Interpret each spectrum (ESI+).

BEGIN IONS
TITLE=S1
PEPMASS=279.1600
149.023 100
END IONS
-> [M+H]+ of C16H22O4; a weak lead is Dibutyl phthalate, CCCCOC(=O)c1ccccc1C(=O)OCCCC or something close to it. Likely class: Benzene and substituted derivatives. RT = 22.9 min.
Chance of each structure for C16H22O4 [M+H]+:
  Dibutyl phthalate, CCCCOC(=O)c1ccccc1C(=O)OCCCC: 0.52
  Diisobutyl phthalate, CC(C)COC(=O)c1ccccc1C(=O)OCC(C)C: 0.07
  MEHP, CCCCC(CC)COC(=O)c1ccccc1C(=O)O: 0.05
  none of these: 0.36
Annotated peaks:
  149.023 = C8H5O3+ (C8H18O lost)

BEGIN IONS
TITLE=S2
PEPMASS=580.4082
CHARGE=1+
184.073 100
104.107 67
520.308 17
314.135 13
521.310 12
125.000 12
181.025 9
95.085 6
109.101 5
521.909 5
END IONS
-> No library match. No formula scored well. Fragments with one fitting formula: 109.101 C8H13+, 104.107 C5H14NO+, 95.085 C7H11+. Commonly read as 104.107 (choline), though other structures fit. RT = 20.9 min

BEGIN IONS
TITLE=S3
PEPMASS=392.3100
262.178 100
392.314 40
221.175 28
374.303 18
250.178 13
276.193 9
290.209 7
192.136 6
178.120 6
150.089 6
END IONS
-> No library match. Tentative formulas, best first: C19H42N3O5+ (94% of fragment height). Top candidate: [M+H]+ of C19H41N3O5. Assuming C19H42N3O5+: main product ions: 374.303 C19H40N3O4+, 221.175 C11H25O4+. RT = 21.6 min

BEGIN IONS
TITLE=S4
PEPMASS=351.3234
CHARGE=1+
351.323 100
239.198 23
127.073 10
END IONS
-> C19H39N6+; most likely C19H38N6 as [M+H]+. No structure assigned. RT = 23.1 min.
Chance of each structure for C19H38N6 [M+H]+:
  CC(C)(C)CC(C)(C)Nc1nc(N)nc(NC(C)(C)CC(C)(C)C)n1 (in silico): 0.18
  none of these: 0.82
Annotated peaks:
  351.323 = C19H39N6+ precursor
  239.198 = C11H23N6+ (C8H16 lost)

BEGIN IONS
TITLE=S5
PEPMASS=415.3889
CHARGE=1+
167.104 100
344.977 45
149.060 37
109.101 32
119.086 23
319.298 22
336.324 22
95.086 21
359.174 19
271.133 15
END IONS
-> Ion formula probably C24H51N2O3+. Another ion of the same compound would help confirm this. RT = 21.5 min

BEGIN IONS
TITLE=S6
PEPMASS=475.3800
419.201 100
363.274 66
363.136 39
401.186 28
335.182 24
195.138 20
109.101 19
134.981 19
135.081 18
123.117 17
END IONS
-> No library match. No formula scored well. Fragments with one fitting formula: 135.081 C9H11O+, 123.117 C9H15+, 109.101 C8H13+. RT = 22.5 min

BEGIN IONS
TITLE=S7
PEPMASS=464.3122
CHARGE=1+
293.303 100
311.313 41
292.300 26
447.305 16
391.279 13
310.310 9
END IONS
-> Ion formula C23H47NO6P+; adduct and structure open. RT = 23.2 min

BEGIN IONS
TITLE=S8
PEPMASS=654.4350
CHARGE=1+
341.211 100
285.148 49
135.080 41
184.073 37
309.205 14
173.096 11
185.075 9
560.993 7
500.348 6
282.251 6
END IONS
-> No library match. Tentative formulas, best first: C39H60NO7+ (71% of fragment height). RT = 22.8 min

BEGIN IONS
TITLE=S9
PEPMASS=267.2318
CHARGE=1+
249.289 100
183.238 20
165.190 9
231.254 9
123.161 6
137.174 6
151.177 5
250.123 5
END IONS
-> Ion formula C17H31O2+; adduct and structure open. This scan alone may not settle the call. Some main peaks are unassigned, so the spectrum may be mixed. RT = 20.9 min

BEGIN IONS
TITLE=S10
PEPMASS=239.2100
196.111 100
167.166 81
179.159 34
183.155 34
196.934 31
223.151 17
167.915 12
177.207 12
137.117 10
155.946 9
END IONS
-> Ion formula C14H27N2O+; adduct and structure open. This scan alone may not settle the call. Some main peaks are unassigned, so the spectrum may be mixed. RT = 21.9 min

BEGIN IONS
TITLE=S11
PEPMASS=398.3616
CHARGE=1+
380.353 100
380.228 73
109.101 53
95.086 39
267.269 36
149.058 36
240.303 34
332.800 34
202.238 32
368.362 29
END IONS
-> Ion formula C24H48NO3+; adduct and structure open. RT = 21.3 min

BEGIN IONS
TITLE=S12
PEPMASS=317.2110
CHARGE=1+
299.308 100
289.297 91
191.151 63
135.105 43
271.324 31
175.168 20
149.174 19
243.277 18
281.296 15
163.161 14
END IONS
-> Ion formula C20H29O3+; adduct and structure open. This scan alone may not settle the call. Some main peaks are unassigned, so the spectrum may be mixed. RT = 20.8 min

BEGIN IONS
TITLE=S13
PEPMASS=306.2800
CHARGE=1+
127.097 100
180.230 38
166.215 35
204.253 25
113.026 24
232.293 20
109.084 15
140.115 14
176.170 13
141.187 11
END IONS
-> Ion formula C20H36NO+; adduct and structure open. This scan alone may not settle the call. Some main peaks are unassigned, so the spectrum may be mixed. RT = 22.0 min

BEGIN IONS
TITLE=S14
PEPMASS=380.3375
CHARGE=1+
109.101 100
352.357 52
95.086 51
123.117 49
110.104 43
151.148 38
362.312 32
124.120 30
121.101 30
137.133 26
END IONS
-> Ion formula probably C20H46NO5+. The call may need more than this one scan. RT = 20.7 min.
Chance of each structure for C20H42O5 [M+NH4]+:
  3,6,9,12-Tetraoxatetracosan-1-ol, CCCCCCCCCCCCOCCOCCOCCOCCO: 0.33
  2-[2-[2-(2-dodecan-2-yloxyethoxy)ethoxy]ethoxy]ethanol, CCCCCCCCCCC(C)OCCOCCOCCOCCO: 0.11
  2-[2-[2-(2-dodecan-3-yloxyethoxy)ethoxy]ethoxy]ethanol, CCCCCCCCCC(CC)OCCOCCOCCOCCO: 0.03
  none of these: 0.53
Annotated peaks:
  151.148 = C11H19+
  137.133 = C10H17+
  123.117 = C9H15+
  121.101 = C9H13+
  109.101 = C8H13+
  95.086 = C7H11+

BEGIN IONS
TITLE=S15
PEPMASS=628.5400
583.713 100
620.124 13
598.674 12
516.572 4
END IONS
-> Likely inorganic or metal-containing ion. RT = 22.0 min

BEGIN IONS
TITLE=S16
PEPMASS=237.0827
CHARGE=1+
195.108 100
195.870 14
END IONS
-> Likely calcium adduct ion: CaC8H21O3S+. This scan alone may not settle the call. RT = 21.2 min

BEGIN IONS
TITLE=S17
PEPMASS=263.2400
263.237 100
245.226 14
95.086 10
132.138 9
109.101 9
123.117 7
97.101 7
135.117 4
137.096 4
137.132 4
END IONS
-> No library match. No formula scored well. RT = 22.7 min

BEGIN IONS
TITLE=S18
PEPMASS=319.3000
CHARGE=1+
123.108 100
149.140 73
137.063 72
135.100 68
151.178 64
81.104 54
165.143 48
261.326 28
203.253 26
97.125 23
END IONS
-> Ion formula C22H39O+; adduct and structure open. This scan alone may not settle the call. Some main peaks are unassigned, so the spectrum may be mixed. RT = 21.5 min

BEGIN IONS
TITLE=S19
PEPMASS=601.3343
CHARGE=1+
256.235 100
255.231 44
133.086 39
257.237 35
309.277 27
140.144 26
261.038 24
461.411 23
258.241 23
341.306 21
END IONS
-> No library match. No formula scored well. Fragments with one fitting formula: 140.144 C9H18N+. RT = 20.8 min

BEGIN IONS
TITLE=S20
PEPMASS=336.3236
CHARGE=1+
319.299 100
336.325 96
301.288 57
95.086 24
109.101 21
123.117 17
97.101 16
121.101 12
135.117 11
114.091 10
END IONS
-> Tentatively the lipid FA 22:2 amide (C22H41NO, [M+H]+). RT = 20.9 min.
Annotated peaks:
  336.325 = C22H42NO+ precursor
  319.299 = C22H39O+ (NH3 lost)
  301.288 = C22H37+ (H2O + NH3 lost)
  135.117 = C10H15+
  123.117 = C9H15+
  121.101 = C9H13+
  114.091 = C6H12NO+
  109.101 = C8H13+
  97.101 = C7H13+
  95.086 = C7H11+

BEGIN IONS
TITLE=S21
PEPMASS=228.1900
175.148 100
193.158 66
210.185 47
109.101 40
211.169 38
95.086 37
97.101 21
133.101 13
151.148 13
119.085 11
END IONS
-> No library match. No formula scored well. RT = 21.6 min

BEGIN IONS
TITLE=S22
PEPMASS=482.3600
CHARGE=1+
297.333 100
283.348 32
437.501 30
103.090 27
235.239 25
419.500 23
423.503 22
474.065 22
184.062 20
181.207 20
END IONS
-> Ion formula C24H53NO6P+; adduct and structure open. This scan alone may not settle the call. RT = 21.9 min

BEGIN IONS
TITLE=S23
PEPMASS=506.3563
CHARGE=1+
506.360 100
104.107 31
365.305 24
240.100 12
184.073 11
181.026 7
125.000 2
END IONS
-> C26H53NO6P+; most likely C26H52NO6P as [M+H]+. No structure assigned. Likely class: Glycerophospholipids. RT = 22.5 min.
Annotated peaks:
  506.360 = C26H53NO6P+ precursor
  365.305 = C23H41O3+ (C3H12NO3P lost)
  240.100 = C8H19NO5P+
  184.073 = C5H15NO4P+
  181.026 = C5H10O5P+
  125.000 = C2H6O4P+
  104.107 = C5H14NO+

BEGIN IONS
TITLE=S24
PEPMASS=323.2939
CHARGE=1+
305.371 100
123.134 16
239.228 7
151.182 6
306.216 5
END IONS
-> Ion formula C21H39O2+; adduct and structure open. This scan alone may not settle the call. Some main peaks are unassigned, so the spectrum may be mixed. RT = 21.9 min

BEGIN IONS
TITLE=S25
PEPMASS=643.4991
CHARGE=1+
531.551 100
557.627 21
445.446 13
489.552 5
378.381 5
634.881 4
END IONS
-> Likely inorganic or metal-containing ion. RT = 22.4 min

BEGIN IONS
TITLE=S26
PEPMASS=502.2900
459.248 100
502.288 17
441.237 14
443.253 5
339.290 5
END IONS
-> Likely the lipid LPE 18:1 (C23H46NO7P, [M+Na]+). RT = 21.7 min.
Annotated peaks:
  502.288 = C23H46NNaO7P+ precursor
  459.248 = C21H41NaO7P+ (C2H5N lost)
  441.237 = C21H39NaO6P+ (C2H7NO lost)
  339.290 = C21H39O3+ (C2H7NNaO4P lost)

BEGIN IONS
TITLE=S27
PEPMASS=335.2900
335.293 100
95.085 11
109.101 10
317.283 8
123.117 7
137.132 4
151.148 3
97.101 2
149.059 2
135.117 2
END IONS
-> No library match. Tentative formulas, best first: C20H40NaO2+ (93% of fragment height). Fragments with one fitting formula: 135.117 C10H15+, 123.117 C9H15+, 109.101 C8H13+, 97.101 C7H13+, 95.085 C7H11+. RT = 21.7 min

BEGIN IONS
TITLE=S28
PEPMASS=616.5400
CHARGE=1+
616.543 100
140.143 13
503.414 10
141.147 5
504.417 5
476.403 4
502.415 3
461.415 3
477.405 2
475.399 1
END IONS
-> Likely inorganic or metal-containing ion. This scan alone may not settle the call. RT = 21.1 min

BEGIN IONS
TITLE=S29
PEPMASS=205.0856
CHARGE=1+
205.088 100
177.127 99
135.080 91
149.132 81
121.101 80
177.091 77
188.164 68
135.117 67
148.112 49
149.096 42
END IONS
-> Ion formula C12H13O3+; adduct and structure open. RT = 20.9 min

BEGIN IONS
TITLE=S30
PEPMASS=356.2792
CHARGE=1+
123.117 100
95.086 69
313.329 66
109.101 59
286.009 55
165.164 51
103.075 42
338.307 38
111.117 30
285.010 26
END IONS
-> Ion formula probably C20H38NO4+. This scan alone may not settle the call. RT = 22.0 min.
Annotated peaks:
  165.164 = C12H21+ (C8H17NO4 lost)
  123.117 = C9H15+
  111.117 = C8H15+
  109.101 = C8H13+
  103.075 = C5H11O2+
  95.086 = C7H11+

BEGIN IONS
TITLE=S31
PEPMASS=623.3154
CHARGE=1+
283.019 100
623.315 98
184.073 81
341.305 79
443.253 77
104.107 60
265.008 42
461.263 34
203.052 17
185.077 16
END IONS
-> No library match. Tentative formulas, best first: C31H47N2O11+ (94% of fragment height). Losses from the precursor: C6H10O5 to 461.263, C6H12O6 to 443.253. Fragments with one fitting formula: 104.107 C5H14NO+. Commonly read as 104.107 (choline), though other structures fit. RT = 21.0 min

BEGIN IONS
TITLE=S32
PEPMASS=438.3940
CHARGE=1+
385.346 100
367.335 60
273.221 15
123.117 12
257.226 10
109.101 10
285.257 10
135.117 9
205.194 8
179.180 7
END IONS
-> C27H52NO3+; most likely C27H48O3 as [M+NH4]+. No structure assigned. Likely class: Steroids and steroid derivatives. RT = 20.9 min.
Chance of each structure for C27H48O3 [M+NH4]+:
  Cholestane-3,5,6-triol, CC(C)CCCC(C)C1CCC2C3CC(O)C4(O)CC(O)CCC4(C)C3CCC12C: 0.07
  5beta-Cholestane-3beta,7alpha,25-triol, CC(CCCC(C)(C)O)C1CCC2C3C(O)CC4CC(O)CCC4(C)C3CCC12C: 0.04
  5beta-cholestane-3alpha,7alpha,12alpha-triol, CC(C)CCCC(C)C1CCC2C3C(O)CC4CC(O)CCC4(C)C3CC(O)C12C: 0.04
  none of these: 0.85
Annotated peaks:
  385.346 = C27H45O+ (2 H2O + NH3 lost)
  367.335 = C27H43+ (H9NO3 lost)
  179.180 = C13H23+
  135.117 = C10H15+
  123.117 = C9H15+
  109.101 = C8H13+

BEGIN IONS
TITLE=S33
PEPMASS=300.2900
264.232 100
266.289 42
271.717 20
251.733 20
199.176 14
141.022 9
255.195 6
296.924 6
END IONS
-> Ion formula probably C18H38NO2+. Some main peaks are unassigned, so the spectrum may be mixed. RT = 23.4 min

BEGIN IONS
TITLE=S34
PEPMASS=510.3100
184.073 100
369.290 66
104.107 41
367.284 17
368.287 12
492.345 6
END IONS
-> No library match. No formula scored well. Losses from the precursor: C2H8NO4P to 369.290. Fragments with one fitting formula: 104.107 C5H14NO+. Commonly read as 104.107 (choline), though other structures fit. RT = 21.7 min

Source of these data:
Sample origin: Homo sapiens
Acquired on: LTQ Orbitrap Velos
Treatment: icMERS-CoV infection
Material: primary human airway epithelial cells
Time: 12 h
Method: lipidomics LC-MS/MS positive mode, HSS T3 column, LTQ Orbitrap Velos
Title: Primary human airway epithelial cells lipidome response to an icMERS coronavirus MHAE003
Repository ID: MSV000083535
